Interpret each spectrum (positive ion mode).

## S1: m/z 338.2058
70.066(0.21) [C4H8N+], 72.081(0.08) [C4H10N+], 81.034(0.06) [C5H5O+], 84.081(0.29) [C5H10N+], 86.097(0.35) [C5H12N+], 110.072(0.09) [C5H8N3+], 116.071(0.10) [C5H10NO2+], 120.081(0.17) [C8H10N+], 124.076(0.19) [C7H10NO+], 129.103(0.10) [C6H13N2O+], 130.087(0.13) [C6H12NO2+], 136.076(0.13) [C8H10NO+], 144.102(0.10) [C7H14NO2+], 154.084(0.13) [C6H13NNaO2+], 164.071(0.14) [C9H10NO2+], 166.086(0.10) [C9H12NO2+], 168.102(0.10) [C9H14NO2+], 180.103(0.10) [C10H14NO2+], 182.082(0.07) [C9H12NO3+], 195.150(0.12) [C11H19N2O+], 196.098(0.07) [C10H14NO3+], 214.108(0.10) [C10H16NO4+], 223.145(0.06) [C12H19N2O2+], 225.121(0.50) [C9H18N2NaO3+], 226.125(0.08), 294.243(0.10), 321.146(0.11), 338.206(1.00) [C15H29N3NaO4+ (precursor)].
-> Likely formula C15H29N3O4 ([M+Na]+, ion C15H29N3NaO4+). tR 154 s.

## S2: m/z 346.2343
56.050(0.02), 70.066(0.08) [C4H8N+], 72.081(0.03), 74.060(0.07) [C3H8NO+], 84.045(0.02), 84.081(0.04) [C5H10N+], 86.097(0.28) [C5H12N+], 87.100(0.02), 101.071(0.13) [C4H9N2O+], 120.081(0.04) [C8H10N+], 123.044(0.02), 132.102(0.03), 142.123(0.05) [C8H16NO+], 143.118(0.06) [C7H15N2O+], 187.145(1.00) [C9H19N2O2+], 188.148(0.11), 215.139(0.19) [C10H19N2O3+], 216.143(0.03), 245.186(0.02).
-> [M+H]+ of C16H31N3O5; a weak lead is Thr-Leu-Ile, CCC(C)C(NC(=O)C(CC(C)C)NC(=O)C(N)C(C)O)C(=O)O or something close to it. Likely class: Polypeptides. tR 152 s.
Candidates for C16H31N3O5 [M+H]+, with the chance of each: Thr-Ile-Ile, CCC(C)C(NC(=O)C(NC(=O)C(N)C(C)O)C(C)CC)C(=O)O (0.13) | Thr-Ile-Leu, CCC(C)C(NC(=O)C(N)C(C)O)C(=O)NC(CC(C)C)C(=O)O (0.07) | Thr-Leu-Ile, CCC(C)C(NC(=O)C(CC(C)C)NC(=O)C(N)C(C)O)C(=O)O (0.05) | other (0.75)

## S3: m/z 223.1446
57.034(0.03) [C3H5O+], 70.066(0.03) [C4H8N+], 76.076(0.03) [C3H10NO+], 84.081(0.02) [C5H10N+], 91.054(0.02) [C7H7+], 93.070(0.02) [C7H9+], 109.076(0.04) [C6H9N2+], 113.964(0.05), 117.070(0.08) [C9H9+], 121.065(0.03) [C8H9O+], 122.060(0.08) [C7H8NO+], 124.076(0.03) [C7H10NO+ (loss of C5H9NO)], 131.086(0.07) [C10H11+ (loss of C2H8N2O2)], 141.959(0.06), 155.975(0.03), 164.071(0.03) [C9H10NO2+ (loss of C3H9N)], 166.087(0.03) [C9H12NO2+ (loss of C3H7N)], 168.066(0.14), 177.091(0.07) [C11H13O2+ (loss of CH6N2)], 177.139(0.10) [C11H17N2+ (loss of CH2O2)], 177.957(0.02), 178.087(0.04) [C10H12NO2+ (loss of C2H7N)], 179.119(0.04) [C10H15N2O+ (loss of C2H4O)], 195.113(0.02) [C10H15N2O2+ (loss of C2H4)], 200.973(0.03), 205.087(0.02), 207.113(0.04) [C11H15N2O2+ (loss of CH4)], 223.144(1.00) [C12H19N2O2+ (precursor)].
-> Ion formula probably C12H19N2O2+. tR 149 s.
Candidates for C12H18N2O2 [M+H]+, with the chance of each: Miotine, CNC(=O)Oc1cccc(C(C)N(C)C)c1 (0.25) | other (0.75)

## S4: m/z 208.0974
67.055(0.03), 79.054(0.04) [C6H7+], 93.070(0.05) [C7H9+], 101.060(0.03), 106.065(0.15) [C7H8N+], 107.086(0.04), 108.045(0.06) [C6H6NO+], 119.086(0.09) [C9H11+ (loss of C2H3NO3)], 120.081(0.03), 121.101(1.00) [C9H13+ (loss of C2HNO3)], 122.105(0.04), 124.076(0.10) [C7H10NO+ (loss of C4H4O2)], 131.086(0.08) [C10H11+ (loss of CH3NO3)], 135.117(0.15), 145.102(0.12), 147.081(0.02), 148.076(0.32) [C9H10NO+ (loss of C2H4O2)], 149.079(0.04), 149.096(0.10) [C10H13O+ (loss of CHNO2)], 162.055(0.02), 163.112(0.44), 164.107(0.03), 164.115(0.02), 180.102(0.03), 190.087(0.14) [C11H12NO2+ (loss of H2O)], 191.107(0.25), 208.097(0.03) [C11H14NO3+ (precursor)].
-> Ion formula probably C11H14NO3+. A better scan would help confirm this. tR 154 s.

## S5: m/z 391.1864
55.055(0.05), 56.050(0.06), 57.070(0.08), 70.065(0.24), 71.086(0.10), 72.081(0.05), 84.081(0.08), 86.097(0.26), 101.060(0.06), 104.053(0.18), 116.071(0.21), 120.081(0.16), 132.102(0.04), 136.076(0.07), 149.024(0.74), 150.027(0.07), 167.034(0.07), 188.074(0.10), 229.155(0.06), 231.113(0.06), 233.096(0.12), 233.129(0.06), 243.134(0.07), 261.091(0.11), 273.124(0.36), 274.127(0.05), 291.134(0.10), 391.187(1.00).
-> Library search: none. Ranked ion formulas (unconfirmed): C20H27N2O6+ 0.38. Small ions: 136.076 C8H10NO+, 132.102 C6H14NO2+, 120.081 C8H10N+, 116.071 C5H10NO2+, 101.060 C5H9O2+, 86.097 C5H12N+, 84.081 C5H10N+, 72.081 C4H10N+, 71.086 C5H11+, 70.065 C4H8N+, 57.070 C4H9+, 56.050 C3H6N+, 55.055 C4H7+. Often a marker: 120.081 (phenylalanine immonium), 86.097 (leucine or isoleucine immonium), 70.065 (proline immonium); isomers are possible. tR 153 s.

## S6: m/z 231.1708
55.055(0.04), 62.061(0.11) [C2H8NO+], 69.070(0.04) [C5H9+], 72.081(0.45) [C4H10N+], 73.084(0.02), 86.097(1.00) [C5H12N+], 87.100(0.06), 97.101(0.02), 118.087(0.03), 124.112(0.03), 125.096(0.03), 132.102(0.03), 170.118(0.03), 185.165(0.03), 194.118(0.03), 196.134(0.29) [C11H18NO2+ (loss of H2O + NH3)], 214.144(0.52) [C11H20NO3+ (loss of NH3)], 215.148(0.04), 231.170(0.05) [C11H23N2O3+ (precursor)].
-> Likely formula C11H22N2O3 ([M+H]+, ion C11H23N2O3+). tR 152 s.
Candidates for C11H22N2O3 [M+H]+, with the chance of each: Valylleucine, CC(C)CC(NC(=O)C(N)C(C)C)C(=O)O (0.17) | ValylIsoleucine, CCC(C)C(NC(=O)C(N)C(C)C)C(=O)O (0.11) | other (0.72)

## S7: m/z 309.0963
57.070(0.01) [C4H9+], 69.070(0.01) [C5H9+], 70.066(0.02) [C4H8N+], 72.081(0.02) [C4H10N+], 74.024(0.01) [C2H4NO2+], 81.034(0.01) [C5H5O+], 84.081(0.03) [C5H10N+], 86.097(0.07), 96.045(0.09) [C5H6NO+], 112.076(0.02) [C6H10NO+], 120.081(0.03) [C8H10N+], 129.102(0.01), 130.087(0.02), 132.102(0.02), 134.097(0.01) [C9H12N+], 151.039(0.01) [C8H7O3+], 166.087(0.01) [C9H12NO2+], 173.052(0.01), 178.087(0.01) [C10H12NO2+], 225.076(0.02) [C10H10N4NaO+ (loss of C4H4O2)], 241.095(0.01) [C12H14N2NaO2+ (loss of C2N2O)], 251.091(0.01) [C12H12N4NaO+ (loss of C2H2O2)], 265.071(0.01) [C12H10N4NaO2+ (loss of C2H4O)], 275.092(0.02), 280.122(0.01), 291.085(0.02) [C14H12N4NaO2+ (loss of H2O)], 293.151(0.01), 309.096(1.00) [C14H14N4NaO3+ (precursor)].
-> Tentatively 10-(2-hydroxyethyl)-7,8-dimethylbenzo[g]pteridine-2,4-dione, Cc1cc2nc3c(=O)[nH]c(=O)nc-3n(CCO)c2cc1C (C14H14N4O3, [M+Na]+). This ion alone may not settle the call. tR 154 s.

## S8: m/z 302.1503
70.065(0.65) [C4H8N+], 84.081(0.15) [C5H10N+], 86.097(0.58) [C5H12N+], 100.076(0.08) [C5H10NO+], 101.060(0.09) [C5H9O2+], 112.076(0.34) [C6H10NO+], 114.055(0.21) [C5H8NO2+], 116.071(0.41) [C5H10NO2+], 124.076(0.08) [C7H10NO+], 130.066(0.12) [C9H8N+], 132.081(0.19) [C9H10N+], 140.071(0.27) [C7H10NO2+], 143.118(0.22) [C7H15N2O+], 144.081(0.16) [C10H10N+], 159.092(1.00) [C10H11N2+], 160.095(0.11), 161.060(0.20) [C10H9O2+], 170.060(0.27) [C11H8NO+], 171.113(0.08) [C8H15N2O2+], 180.102(0.29) [C10H14NO2+], 184.134(0.10), 203.071(0.07) [C12H11O3+ (loss of C4H9N3)], 221.081(0.20), 257.129(0.07) [C15H17N2O2+ (loss of CH3NO)], 266.175(0.17), 285.100(0.11), 285.124(0.58) [C16H17N2O3+ (loss of NH3)], 286.127(0.10).
-> Likely trp-pro, NC(Cc1c[nH]c2ccccc12)C(=O)N1CCCC1C(=O)O or a close isomer (C16H19N3O3, [M+H]+). Likely class: Carboxylic acids and derivatives. tR 151 s.
Candidates for C16H19N3O3 [M+H]+, with the chance of each: trp-pro, NC(Cc1c[nH]c2ccccc12)C(=O)N1CCCC1C(=O)O (0.76) | other (0.24)

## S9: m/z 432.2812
70.066(0.05), 72.081(0.03), 84.081(0.03), 86.097(0.12), 87.044(0.06) [C4H7O2+], 88.039(0.06), 89.060(1.00) [C4H9O2+ (piece *CCOCCO)], 90.063(0.04), 120.081(0.02), 133.086(0.62) [C6H13O3+ (piece *CCOCCOCCO)], 134.090(0.05), 177.113(0.12) [C8H17O4+ (piece *CCOCCOCCOCCO)], 221.139(0.02), 312.138(0.02), 415.254(0.08) [C18H39O10+ (loss of NH3)].
-> Likely Nonaethylene glycol, OCCOCCOCCOCCOCCOCCOCCOCCOCCO (C18H38O10, [M+NH4]+). Likely class: Organooxygen compounds. tR 150 s.
Candidates for C18H38O10 [M+NH4]+, with the chance of each: Nonaethylene glycol, OCCOCCOCCOCCOCCOCCOCCOCCOCCO (0.86) | other (0.14)

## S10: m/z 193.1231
79.054(0.03), 91.054(0.07) [C7H7+], 93.070(0.04), 105.070(0.11) [C8H9+ (loss of C4H8O2)], 107.086(0.16) [C8H11+ (loss of C4H6O2)], 117.070(0.02), 119.086(0.05) [C9H11+ (loss of C3H6O2)], 120.081(0.03), 121.102(0.04) [C9H13+ (loss of C3H4O2)], 131.086(0.09) [C10H11+ (loss of C2H6O2)], 133.102(1.00) [C10H13+ (loss of C2H4O2)], 134.105(0.12), 135.081(0.04) [C9H11O+ (loss of C3H6O)], 146.060(0.05), 147.064(0.03), 147.117(0.49) [C11H15+ (loss of CH2O2)], 148.120(0.06), 151.112(0.03), 165.128(0.09) [C11H17O+ (loss of CO)], 175.112(0.12) [C12H15O+ (loss of H2O)], 193.123(0.23) [C12H17O2+ (precursor)].
-> Likely Jasmonic acid, CCC=CCC1C(=O)CCC1CC(=O)O (C12H18O3, [M+H-H2O]+). tR 152 s.
Candidates for C12H18O3 [M+H-H2O]+, with the chance of each: Jasmonic acid, CCC=CCC1C(=O)CCC1CC(=O)O (0.75) | other (0.25)

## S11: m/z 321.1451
70.065(0.05) [C4H8N+], 72.081(0.03), 84.081(0.07) [C5H10N+], 86.097(0.07) [C5H12N+], 116.071(0.13) [C5H10NO2+], 120.081(0.06) [C8H10N+], 122.060(0.47) [C7H8NO+], 123.064(0.03), 129.103(0.03), 130.087(0.04), 136.076(1.00) [C8H10NO+], 137.079(0.08), 150.055(0.61) [C8H8NO2+], 151.059(0.06), 164.071(0.76) [C9H10NO2+], 165.074(0.08), 166.087(0.03), 168.066(0.13) [C8H10NO3+], 177.103(0.03), 178.087(0.07) [C10H12NO2+], 180.102(0.03), 182.082(0.56) [C9H12NO3+], 183.085(0.06), 243.113(0.03), 285.124(0.03), 286.108(0.04), 291.134(0.04) [C15H19N2O4+ (loss of CH2O)], 321.144(0.03) [C16H21N2O5+ (precursor)].
-> Ion formula probably C16H21N2O5+. This spectrum alone may not be enough to confirm it. tR 153 s.

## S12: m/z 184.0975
67.055(0.03), 69.070(0.03), 81.034(0.17) [C5H5O+], 81.070(0.05) [C6H9+], 84.960(0.04), 86.097(0.03), 93.070(0.04) [C7H9+ (loss of C2H5NO3)], 95.086(0.04), 105.070(0.04) [C8H9+ (loss of CH5NO3)], 107.086(0.03), 110.060(0.05) [C6H8NO+ (loss of C3H6O2)], 113.964(0.10), 114.128(0.05), 114.957(0.06), 114.964(0.04), 114.968(0.05), 116.972(0.03), 117.980(0.07), 119.086(0.03), 121.101(0.03), 122.097(0.03), 123.081(0.04), 124.076(1.00) [C7H10NO+ (loss of C2H4O2)], 125.079(0.07), 138.092(0.38) [C8H12NO+ (loss of CH2O2)], 166.087(0.28) [C9H12NO2+ (loss of H2O)], 167.090(0.04), 184.097(0.65) [C9H14NO3+ (precursor)].
-> Likely formula C9H13NO3 ([M+H]+, ion C9H14NO3+). tR 148 s.
Candidates for C9H13NO3 [M+H]+, with the chance of each: CC1(C)OC(=O)C2C(=O)NCCC21 (0.07) | O=C(O)CC12CCCN1C(=O)CC2 (in silico) (0.04) | other (0.89)

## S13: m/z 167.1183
55.055(0.14) [C4H7+], 67.055(0.05) [C5H7+], 79.054(0.05) [C6H7+ (loss of C3H8N2O)], 81.070(0.04), 82.065(0.05) [C5H8N+ (loss of C4H7NO)], 83.086(0.24) [C6H11+ (loss of C3H4N2O)], 84.960(1.00), 93.070(0.06) [C7H9+ (loss of C2H6N2O)], 102.971(0.08), 107.049(0.04), 107.086(0.10) [C8H11+ (loss of CH4N2O)], 109.065(0.05) [C7H9O+ (loss of C2H6N2)], 120.081(0.15) [C8H10N+ (loss of CH5NO)], 121.084(0.11), 121.101(0.12), 122.060(0.03), 123.081(0.04) [C8H11O+ (loss of CH4N2)], 125.987(0.07), 126.055(0.06), 126.092(0.65) [C7H12NO+ (loss of C2H3N)], 126.128(0.03), 127.095(0.06), 140.035(0.08), 143.997(0.04), 146.030(0.03), 149.096(0.03), 150.055(0.05), 167.118(0.23) [C9H15N2O+ (precursor)].
-> Ion formula probably C9H15N2O+. tR 155 s.

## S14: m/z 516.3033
69.034(0.11) [C4H5O+], 70.066(0.64), 72.081(0.27), 83.049(0.09) [C5H7O+], 84.045(0.07), 84.081(0.10), 86.097(0.41), 87.044(0.33) [C4H7O2+], 89.060(0.70) [C4H9O2+], 99.044(0.35) [C5H7O2+], 110.072(0.08), 111.044(0.17) [C6H7O2+], 116.071(0.05), 120.081(0.07), 125.060(0.08) [C7H9O2+], 129.103(0.07), 131.071(0.05) [C6H11O3+], 133.086(0.34) [C6H13O3+], 136.076(0.06), 155.071(0.14) [C8H11O3+], 157.134(0.05), 175.097(0.05) [C8H15O4+], 215.139(0.05), 243.088(0.09), 263.139(0.23), 287.114(1.00), 288.118(0.12), 499.276(0.06) [C22H43O12+ (loss of NH3)].
-> Ion formula probably C22H46NO12+. tR 154 s.

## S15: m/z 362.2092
56.050(0.06) [C3H6N+], 60.045(0.05) [C2H6NO+], 70.066(0.43) [C4H8N+], 72.081(0.53) [C4H10N+], 84.045(0.05) [C4H6NO+], 84.081(0.25) [C5H10N+], 86.097(0.41) [C5H12N+], 104.053(0.06), 110.071(0.08) [C5H8N3+], 116.071(1.00) [C5H10NO2+], 117.074(0.06), 120.081(0.82) [C8H10N+], 121.085(0.09), 123.044(0.06) [C7H7O2+], 129.103(0.13) [C6H13N2O+], 130.087(0.07) [C6H12NO2+], 136.076(0.06) [C8H10NO+], 185.165(0.07) [C10H21N2O+], 219.150(0.55) [C13H19N2O+], 220.153(0.08), 221.128(0.08) [C12H17N2O2+], 229.155(0.06) [C11H21N2O3+], 230.158(0.07), 247.145(0.16) [C14H19N2O2+], 263.139(0.06) [C14H19N2O3+ (loss of C5H9NO)], 267.169(0.06), 302.197(0.08), 362.212(0.08) [C19H28N3O4+ (precursor)].
-> [M+H]+ of C19H27N3O4; a weak lead is Val-Phe-Pro, CC(C)C(N)C(=O)NC(Cc1ccccc1)C(=O)N1CCCC1C(=O)O or something close to it. Likely class: Carboxylic acids and derivatives. tR 149 s.
Candidates for C19H27N3O4 [M+H]+, with the chance of each: Val-Phe-Pro, CC(C)C(N)C(=O)NC(Cc1ccccc1)C(=O)N1CCCC1C(=O)O (0.43) | other (0.57)

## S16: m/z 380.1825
55.055(0.06) [C4H7+], 70.066(0.13) [C4H8N+], 72.081(1.00) [C4H10N+], 84.081(0.19) [C5H10N+], 86.097(0.29) [C5H12N+], 93.070(0.06) [C7H9+], 116.071(0.06) [C5H10NO2+], 120.081(0.35) [C8H10N+], 121.101(0.06) [C9H13+], 127.087(0.08) [C6H11N2O+], 129.103(0.09) [C6H13N2O+], 136.076(0.07) [C8H10NO+], 141.103(0.12) [C7H13N2O+], 143.118(0.13) [C7H15N2O+], 149.060(0.10) [C9H9O2+], 155.043(0.19), 166.087(0.27) [C9H12NO2+], 169.098(0.25) [C8H13N2O2+], 186.124(0.41) [C8H16N3O2+], 187.108(0.18) [C8H15N2O3+], 187.127(0.07), 214.119(0.07) [C9H16N3O3+], 215.103(0.21) [C9H15N2O4+], 235.076(0.12) [C16H11O2+], 235.108(0.13) [C12H15N2O3+], 268.127(0.37), 271.097(0.11) [C16H15O4+], 281.114(0.11) [C13H17N2O5+ (loss of C5H9NO)].
-> [M+H]+ of C18H25N3O6; a weak lead is Asp-Val-Phe, CC(C)C(NC(=O)C(N)CC(=O)O)C(=O)NC(Cc1ccccc1)C(=O)O or something close to it. Likely class: Polypeptides. tR 148 s.
Candidates for C18H25N3O6 [M+H]+, with the chance of each: Val-Asp-Phe, CC(C)C(N)C(=O)NC(CC(=O)O)C(=O)NC(Cc1ccccc1)C(=O)O (0.30) | Asp-Val-Phe, CC(C)C(NC(=O)C(N)CC(=O)O)C(=O)NC(Cc1ccccc1)C(=O)O (0.04) | other (0.66)

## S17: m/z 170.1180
55.055(0.06) [C4H7+], 67.055(0.08) [C5H7+], 69.070(0.09) [C5H9+], 71.050(0.03), 82.029(0.04), 82.065(0.09) [C5H8N+ (loss of C4H8O2)], 83.086(0.05) [C6H11+ (loss of C3H5NO2)], 85.065(0.13) [C5H9O+ (loss of C4H7NO)], 93.070(0.10) [C7H9+ (loss of C2H7NO2)], 95.086(0.37) [C7H11+ (loss of C2H5NO2)], 96.045(0.06) [C5H6NO+ (loss of C4H10O)], 96.081(0.07) [C6H10N+ (loss of C3H6O2)], 96.089(0.03), 97.052(0.03), 97.065(0.09) [C6H9O+ (loss of C3H7NO)], 108.081(0.03), 110.060(0.39) [C6H8NO+ (loss of C3H8O)], 110.097(0.49) [C7H12N+ (loss of C2H4O2)], 111.064(0.03), 111.100(0.04), 113.096(0.08) [C7H13O+ (loss of C2H3NO)], 120.081(0.04) [C8H10N+ (loss of CH6O2)], 127.112(0.14) [C8H15O+ (loss of HNCO)], 138.092(1.00) [C8H12NO+ (loss of CH4O)], 139.095(0.10), 140.107(0.34) [C8H14NO+ (loss of CH2O)], 141.111(0.03), 170.118(0.56) [C9H16NO2+ (precursor)].
-> Likely formula C9H15NO2 ([M+H]+, ion C9H16NO2+). tR 150 s.

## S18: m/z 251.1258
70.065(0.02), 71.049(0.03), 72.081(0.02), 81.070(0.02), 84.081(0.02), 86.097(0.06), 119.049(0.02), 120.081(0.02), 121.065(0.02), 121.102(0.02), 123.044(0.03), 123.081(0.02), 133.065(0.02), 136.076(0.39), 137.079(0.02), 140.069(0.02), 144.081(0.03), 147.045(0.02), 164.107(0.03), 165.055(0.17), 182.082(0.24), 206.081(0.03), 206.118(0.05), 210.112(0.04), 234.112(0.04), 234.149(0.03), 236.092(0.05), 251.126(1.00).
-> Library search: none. No formula scored well. Small ions: 144.081 C10H10N+, 121.102 C9H13+, 86.097 C5H12N+, 72.081 C4H10N+, 71.049 C4H7O+, 70.065 C4H8N+. Often a marker: 86.097 (leucine or isoleucine immonium); isomers are possible. tR 153 s.

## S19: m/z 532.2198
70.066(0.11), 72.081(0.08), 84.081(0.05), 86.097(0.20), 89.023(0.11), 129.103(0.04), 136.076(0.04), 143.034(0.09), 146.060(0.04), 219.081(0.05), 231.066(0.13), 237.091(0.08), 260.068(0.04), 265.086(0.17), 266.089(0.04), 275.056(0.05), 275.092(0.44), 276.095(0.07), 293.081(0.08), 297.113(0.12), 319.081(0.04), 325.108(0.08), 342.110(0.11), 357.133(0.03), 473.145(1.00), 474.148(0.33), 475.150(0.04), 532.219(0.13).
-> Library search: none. No formula scored well. Small ions: 143.034 C6H7O4+, 89.023 C3H5O3+, 86.097 C5H12N+, 84.081 C5H10N+, 72.081 C4H10N+, 70.066 C4H8N+. Often a marker: 86.097 (leucine or isoleucine immonium); isomers are possible. tR 151 s.

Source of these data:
Sample origin: Homo sapiens
MS platform: Q Exactive
This injection: treatment: omnivore diet; material form: lyophilized; extract: methanol-water (1:1); method: Q Exactive, C18 reverse phase, positive mode; material: feces
Dataset: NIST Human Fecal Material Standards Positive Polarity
